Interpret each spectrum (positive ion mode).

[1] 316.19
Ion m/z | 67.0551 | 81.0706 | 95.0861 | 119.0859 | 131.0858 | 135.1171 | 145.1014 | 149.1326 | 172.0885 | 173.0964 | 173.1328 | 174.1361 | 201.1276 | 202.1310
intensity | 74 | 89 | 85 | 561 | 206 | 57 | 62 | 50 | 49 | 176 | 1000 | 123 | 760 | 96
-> Fragments with one fitting formula: 173.1328 C13H17+, 145.1014 C11H13+, 131.0858 C10H11+, 119.0859 C9H11+, 95.0861 C7H11+, 81.0706 C6H9+, 67.0551 C5H7+. Eluted at 41.3 min.

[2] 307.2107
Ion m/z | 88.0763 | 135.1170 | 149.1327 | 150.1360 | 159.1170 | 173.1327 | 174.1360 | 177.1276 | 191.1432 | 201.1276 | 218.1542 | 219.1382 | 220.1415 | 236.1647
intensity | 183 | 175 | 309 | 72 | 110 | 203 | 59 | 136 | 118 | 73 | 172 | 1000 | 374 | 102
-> Fragments with one fitting formula: 173.1327 C13H17+, 159.1170 C12H15+, 88.0763 C4H10NO+. Eluted at 41.5 min.

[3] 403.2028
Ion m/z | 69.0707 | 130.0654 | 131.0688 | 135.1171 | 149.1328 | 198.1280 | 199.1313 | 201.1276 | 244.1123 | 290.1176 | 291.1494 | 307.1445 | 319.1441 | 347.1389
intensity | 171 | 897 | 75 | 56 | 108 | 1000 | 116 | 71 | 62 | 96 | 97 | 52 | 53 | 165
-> Fragments with one fitting formula: 130.0654 C9H8N+, 69.0707 C5H9+. Eluted at 41.3 min.

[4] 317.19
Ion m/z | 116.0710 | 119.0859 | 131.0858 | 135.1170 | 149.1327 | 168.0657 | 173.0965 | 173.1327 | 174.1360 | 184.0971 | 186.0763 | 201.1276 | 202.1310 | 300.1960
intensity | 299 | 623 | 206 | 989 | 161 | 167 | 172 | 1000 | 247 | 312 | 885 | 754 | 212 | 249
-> Fragments with one fitting formula: 173.1327 C13H17+, 131.0858 C10H11+, 119.0859 C9H11+, 116.0710 C5H10NO2+. Eluted at 41.2 min.

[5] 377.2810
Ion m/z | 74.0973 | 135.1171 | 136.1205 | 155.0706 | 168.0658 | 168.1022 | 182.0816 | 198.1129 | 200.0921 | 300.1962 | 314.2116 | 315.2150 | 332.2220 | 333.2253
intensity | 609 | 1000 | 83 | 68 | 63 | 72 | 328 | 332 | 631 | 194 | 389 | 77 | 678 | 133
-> Fragments with one fitting formula: 74.0973 C4H12N+. Eluted at 41.3 min.

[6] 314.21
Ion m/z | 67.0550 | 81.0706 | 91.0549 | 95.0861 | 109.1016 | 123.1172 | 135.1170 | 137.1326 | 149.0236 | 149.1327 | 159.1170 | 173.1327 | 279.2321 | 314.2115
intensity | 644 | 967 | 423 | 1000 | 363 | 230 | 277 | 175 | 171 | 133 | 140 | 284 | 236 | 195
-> Fragments with one fitting formula: 173.1327 C13H17+, 159.1170 C12H15+, 137.1326 C10H17+, 123.1172 C9H15+, 109.1016 C8H13+, 95.0861 C7H11+, 91.0549 C7H7+, 81.0706 C6H9+, 67.0550 C5H7+. Eluted at 41.4 min.

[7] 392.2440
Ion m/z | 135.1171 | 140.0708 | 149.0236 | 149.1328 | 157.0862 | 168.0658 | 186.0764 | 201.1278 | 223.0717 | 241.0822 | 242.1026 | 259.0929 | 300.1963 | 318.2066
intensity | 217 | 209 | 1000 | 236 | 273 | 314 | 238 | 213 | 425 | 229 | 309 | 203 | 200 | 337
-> Not annotated. Eluted at 41.3 min.

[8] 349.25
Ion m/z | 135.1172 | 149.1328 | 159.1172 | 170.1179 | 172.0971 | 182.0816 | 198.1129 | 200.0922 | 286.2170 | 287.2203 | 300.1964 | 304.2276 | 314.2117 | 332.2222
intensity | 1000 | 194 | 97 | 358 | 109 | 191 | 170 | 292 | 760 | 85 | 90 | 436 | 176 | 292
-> Fragments with one fitting formula: 159.1172 C12H15+. Eluted at 41.3 min.

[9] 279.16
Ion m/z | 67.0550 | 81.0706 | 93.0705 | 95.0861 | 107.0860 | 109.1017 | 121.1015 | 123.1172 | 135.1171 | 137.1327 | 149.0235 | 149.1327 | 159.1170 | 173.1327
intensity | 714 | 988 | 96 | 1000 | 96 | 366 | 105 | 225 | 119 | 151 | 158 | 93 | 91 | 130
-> Fragments with one fitting formula: 173.1327 C13H17+, 159.1170 C12H15+, 137.1327 C10H17+, 123.1172 C9H15+, 121.1015 C9H13+, 109.1017 C8H13+, 107.0860 C8H11+, 95.0861 C7H11+, 93.0705 C7H9+, 81.0706 C6H9+, 67.0550 C5H7+. Eluted at 41.3 min.

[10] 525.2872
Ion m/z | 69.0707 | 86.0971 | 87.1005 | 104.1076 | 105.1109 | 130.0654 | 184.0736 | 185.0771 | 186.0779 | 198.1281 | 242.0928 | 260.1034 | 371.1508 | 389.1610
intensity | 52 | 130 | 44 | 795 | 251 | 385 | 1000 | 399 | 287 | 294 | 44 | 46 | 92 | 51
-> Fragments with one fitting formula: 130.0654 C9H8N+, 104.1076 C5H14NO+, 86.0971 C5H12N+, 69.0707 C5H9+. Eluted at 41.2 min.

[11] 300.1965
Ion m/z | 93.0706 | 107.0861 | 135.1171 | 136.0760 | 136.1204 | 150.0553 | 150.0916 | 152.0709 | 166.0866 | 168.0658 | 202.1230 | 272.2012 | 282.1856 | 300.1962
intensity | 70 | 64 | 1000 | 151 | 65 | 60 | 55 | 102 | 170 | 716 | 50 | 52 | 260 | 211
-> Fragments with one fitting formula: 107.0861 C8H11+, 93.0706 C7H9+. Eluted at 41.4 min.

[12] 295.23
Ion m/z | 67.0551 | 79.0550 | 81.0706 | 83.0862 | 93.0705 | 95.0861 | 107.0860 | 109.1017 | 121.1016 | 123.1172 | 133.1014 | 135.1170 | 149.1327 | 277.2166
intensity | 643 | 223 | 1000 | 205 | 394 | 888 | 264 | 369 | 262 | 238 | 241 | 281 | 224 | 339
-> Fragments with one fitting formula: 95.0861 C7H11+, 93.0705 C7H9+, 83.0862 C6H11+, 81.0706 C6H9+, 79.0550 C6H7+, 67.0551 C5H7+. Eluted at 41.4 min.

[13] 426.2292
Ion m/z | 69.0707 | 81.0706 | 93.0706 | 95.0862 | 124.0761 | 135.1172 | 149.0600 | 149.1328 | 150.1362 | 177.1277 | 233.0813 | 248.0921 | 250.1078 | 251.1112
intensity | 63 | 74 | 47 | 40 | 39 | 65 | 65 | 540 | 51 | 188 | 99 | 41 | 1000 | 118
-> Fragments with one fitting formula: 81.0706 C6H9+, 69.0707 C5H9+. Eluted at 41.2 min.

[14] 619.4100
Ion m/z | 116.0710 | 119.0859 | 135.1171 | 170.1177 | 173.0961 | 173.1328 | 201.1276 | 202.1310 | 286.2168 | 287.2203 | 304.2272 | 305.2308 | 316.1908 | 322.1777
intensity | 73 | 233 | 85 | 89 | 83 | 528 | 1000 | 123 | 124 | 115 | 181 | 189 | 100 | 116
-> Fragments with one fitting formula: 173.1328 C13H17+, 119.0859 C9H11+, 116.0710 C5H10NO2+. Eluted at 41.2 min.

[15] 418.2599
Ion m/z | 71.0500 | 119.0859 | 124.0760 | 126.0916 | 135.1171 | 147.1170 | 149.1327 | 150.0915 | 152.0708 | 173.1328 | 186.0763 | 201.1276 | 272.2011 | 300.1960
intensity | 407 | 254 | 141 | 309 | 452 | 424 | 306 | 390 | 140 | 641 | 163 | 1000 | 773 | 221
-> Fragments with one fitting formula: 173.1328 C13H17+, 147.1170 C11H15+, 126.0916 C7H12NO+, 124.0760 C7H10NO+, 119.0859 C9H11+, 71.0500 C4H7O+. Eluted at 41.3 min.

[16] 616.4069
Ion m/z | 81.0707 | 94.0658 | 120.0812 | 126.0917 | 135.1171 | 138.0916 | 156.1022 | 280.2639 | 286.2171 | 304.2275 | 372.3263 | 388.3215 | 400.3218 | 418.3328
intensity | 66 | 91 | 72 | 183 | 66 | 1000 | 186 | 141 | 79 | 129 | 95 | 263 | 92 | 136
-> Fragments with one fitting formula: 126.0917 C7H12NO+, 120.0812 C8H10N+, 94.0658 C6H8N+, 81.0707 C6H9+. Eluted at 41.4 min.

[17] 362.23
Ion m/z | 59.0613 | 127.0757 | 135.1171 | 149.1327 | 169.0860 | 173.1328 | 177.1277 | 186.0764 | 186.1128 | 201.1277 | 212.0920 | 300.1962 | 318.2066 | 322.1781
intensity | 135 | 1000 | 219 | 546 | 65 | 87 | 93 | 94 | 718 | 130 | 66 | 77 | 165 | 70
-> Fragments with one fitting formula: 127.0757 C7H11O2+, 59.0613 C2H7N2+. Eluted at 41.2 min.

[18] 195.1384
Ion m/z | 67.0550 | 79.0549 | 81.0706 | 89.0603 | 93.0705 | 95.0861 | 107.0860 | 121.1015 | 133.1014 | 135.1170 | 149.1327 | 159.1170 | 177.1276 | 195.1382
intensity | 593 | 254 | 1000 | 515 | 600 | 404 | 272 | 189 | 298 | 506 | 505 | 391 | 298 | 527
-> Fragments with one fitting formula: 133.1014 C10H13+, 121.1015 C9H13+, 107.0860 C8H11+, 95.0861 C7H11+, 93.0705 C7H9+, 89.0603 C4H9O2+, 81.0706 C6H9+, 79.0549 C6H7+, 67.0550 C5H7+. Eluted at 41.3 min.

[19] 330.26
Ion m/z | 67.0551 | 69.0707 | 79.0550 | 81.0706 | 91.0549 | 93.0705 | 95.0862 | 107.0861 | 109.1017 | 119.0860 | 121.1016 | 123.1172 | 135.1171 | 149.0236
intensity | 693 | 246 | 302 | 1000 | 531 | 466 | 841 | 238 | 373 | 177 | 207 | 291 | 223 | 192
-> Fragments with one fitting formula: 123.1172 C9H15+, 121.1016 C9H13+, 119.0860 C9H11+, 109.1017 C8H13+, 107.0861 C8H11+, 95.0862 C7H11+, 93.0705 C7H9+, 91.0549 C7H7+, 81.0706 C6H9+, 79.0550 C6H7+, 69.0707 C5H9+, 67.0551 C5H7+. Eluted at 41.3 min.

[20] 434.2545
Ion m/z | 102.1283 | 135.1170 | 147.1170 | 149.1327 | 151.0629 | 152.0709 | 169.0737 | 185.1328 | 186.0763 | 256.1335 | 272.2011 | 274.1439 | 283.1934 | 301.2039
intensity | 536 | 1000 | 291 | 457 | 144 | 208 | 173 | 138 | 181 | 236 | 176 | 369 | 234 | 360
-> Fragments with one fitting formula: 147.1170 C11H15+, 102.1283 C6H16N+. Eluted at 41.4 min.

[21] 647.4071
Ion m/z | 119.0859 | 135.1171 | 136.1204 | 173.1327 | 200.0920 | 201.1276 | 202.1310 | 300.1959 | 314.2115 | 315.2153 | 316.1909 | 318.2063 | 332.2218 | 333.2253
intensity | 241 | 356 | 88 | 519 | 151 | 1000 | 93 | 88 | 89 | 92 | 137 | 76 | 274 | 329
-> Fragments with one fitting formula: 173.1327 C13H17+, 119.0859 C9H11+. Eluted at 41.4 min.

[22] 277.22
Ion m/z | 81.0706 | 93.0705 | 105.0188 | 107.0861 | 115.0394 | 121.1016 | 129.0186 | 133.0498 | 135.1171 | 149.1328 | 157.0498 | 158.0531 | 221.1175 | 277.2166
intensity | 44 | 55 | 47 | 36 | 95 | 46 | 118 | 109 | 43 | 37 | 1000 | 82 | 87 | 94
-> No confident match or formula. Eluted at 41.3 min.

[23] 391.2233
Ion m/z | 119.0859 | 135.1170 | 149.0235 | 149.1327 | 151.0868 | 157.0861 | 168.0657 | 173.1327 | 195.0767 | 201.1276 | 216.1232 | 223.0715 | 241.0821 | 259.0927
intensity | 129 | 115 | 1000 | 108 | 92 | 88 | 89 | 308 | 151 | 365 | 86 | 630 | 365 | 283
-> Fragments with one fitting formula: 173.1327 C13H17+, 119.0859 C9H11+. Eluted at 41.2 min.

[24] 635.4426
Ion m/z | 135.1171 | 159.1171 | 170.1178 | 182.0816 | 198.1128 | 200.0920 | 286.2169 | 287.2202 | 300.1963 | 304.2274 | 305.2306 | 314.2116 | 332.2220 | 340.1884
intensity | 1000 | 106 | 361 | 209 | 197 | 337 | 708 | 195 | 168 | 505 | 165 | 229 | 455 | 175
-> Fragments with one fitting formula: 159.1171 C12H15+. Eluted at 41.3 min.

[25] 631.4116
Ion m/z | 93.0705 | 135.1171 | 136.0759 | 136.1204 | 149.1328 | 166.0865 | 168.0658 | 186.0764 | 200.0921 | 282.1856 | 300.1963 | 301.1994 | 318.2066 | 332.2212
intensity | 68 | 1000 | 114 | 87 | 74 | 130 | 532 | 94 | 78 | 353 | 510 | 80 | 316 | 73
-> Fragments with one fitting formula: 93.0705 C7H9+. Eluted at 41.4 min.

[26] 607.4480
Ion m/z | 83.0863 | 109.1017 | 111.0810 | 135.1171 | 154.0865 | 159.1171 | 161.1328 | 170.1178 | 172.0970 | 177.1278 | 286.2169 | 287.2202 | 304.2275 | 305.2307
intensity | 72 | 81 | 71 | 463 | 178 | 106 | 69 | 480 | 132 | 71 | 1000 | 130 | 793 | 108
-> Possibly a dimer of the ion at 304.2275. Fragments with one fitting formula: 161.1328 C12H17+, 159.1171 C12H15+, 111.0810 C7H11O+, 109.1017 C8H13+, 83.0863 C6H11+. Eluted at 41.2 min.

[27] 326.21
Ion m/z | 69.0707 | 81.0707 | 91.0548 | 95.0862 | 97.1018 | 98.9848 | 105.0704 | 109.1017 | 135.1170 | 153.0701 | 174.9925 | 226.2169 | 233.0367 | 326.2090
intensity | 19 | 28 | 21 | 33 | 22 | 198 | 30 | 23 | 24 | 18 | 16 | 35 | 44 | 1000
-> Fragments with one fitting formula: 109.1017 C8H13+, 105.0704 C8H9+, 97.1018 C7H13+, 95.0862 C7H11+, 91.0548 C7H7+, 81.0707 C6H9+, 69.0707 C5H9+. Eluted at 41.2 min.

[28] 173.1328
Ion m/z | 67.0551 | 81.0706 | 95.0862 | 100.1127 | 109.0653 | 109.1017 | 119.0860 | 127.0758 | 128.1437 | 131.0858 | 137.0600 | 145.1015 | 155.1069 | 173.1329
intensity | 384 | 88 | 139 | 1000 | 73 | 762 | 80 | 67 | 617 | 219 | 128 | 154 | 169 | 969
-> Fragments with one fitting formula: 145.1015 C11H13+, 131.0858 C10H11+, 119.0860 C9H11+, 95.0862 C7H11+, 81.0706 C6H9+, 67.0551 C5H7+. Eluted at 41.5 min.

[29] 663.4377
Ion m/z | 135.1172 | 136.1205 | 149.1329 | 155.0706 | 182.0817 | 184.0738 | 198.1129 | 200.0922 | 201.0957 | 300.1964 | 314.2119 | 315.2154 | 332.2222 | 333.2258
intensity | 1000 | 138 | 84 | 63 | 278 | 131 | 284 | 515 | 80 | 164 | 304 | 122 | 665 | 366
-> Possibly a dimer of the ion at 332.2222. Eluted at 41.4 min.

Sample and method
Source: Aspergillus aculeatus
Instrument: Q Exactive
Study: FAC-MS A terreus
